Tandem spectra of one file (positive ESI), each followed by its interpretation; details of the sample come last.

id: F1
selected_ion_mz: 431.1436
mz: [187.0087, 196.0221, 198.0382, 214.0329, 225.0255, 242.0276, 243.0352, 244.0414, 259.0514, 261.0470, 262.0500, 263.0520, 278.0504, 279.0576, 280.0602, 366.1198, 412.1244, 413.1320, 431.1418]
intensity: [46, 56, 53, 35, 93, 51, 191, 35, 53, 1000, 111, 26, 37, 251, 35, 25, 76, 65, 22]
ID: Likely metal adduct ion. Estimated probability 0.59. RT 3.5 min.

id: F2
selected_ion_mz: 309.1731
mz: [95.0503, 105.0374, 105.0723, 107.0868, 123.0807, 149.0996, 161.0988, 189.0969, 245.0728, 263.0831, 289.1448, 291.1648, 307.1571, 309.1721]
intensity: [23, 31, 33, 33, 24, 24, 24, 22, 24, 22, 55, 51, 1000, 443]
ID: Ranked ion formulas (unconfirmed): C14H29O5S+, score 0.46. RT 3.6 min.

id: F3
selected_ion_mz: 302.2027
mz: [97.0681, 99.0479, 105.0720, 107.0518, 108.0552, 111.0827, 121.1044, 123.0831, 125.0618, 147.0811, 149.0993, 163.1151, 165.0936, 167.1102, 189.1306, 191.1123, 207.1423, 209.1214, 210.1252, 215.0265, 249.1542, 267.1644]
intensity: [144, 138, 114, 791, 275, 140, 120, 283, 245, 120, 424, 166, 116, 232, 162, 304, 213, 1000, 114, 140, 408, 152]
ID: Mass differences fit H2O + NH3 to 267.1644. Small ions: 111.0827 C7H11O+. RT 3.6 min.

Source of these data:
Sample origin: Homo sapiens
Instrument: maXis
Preparation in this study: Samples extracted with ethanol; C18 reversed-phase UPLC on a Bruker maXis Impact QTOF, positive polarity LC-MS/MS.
Sample metadata: method: C18 RP-UPLC maXis Impact positive mode; material: oral cavity swab; clinical group: healthy late preterm infant
Repository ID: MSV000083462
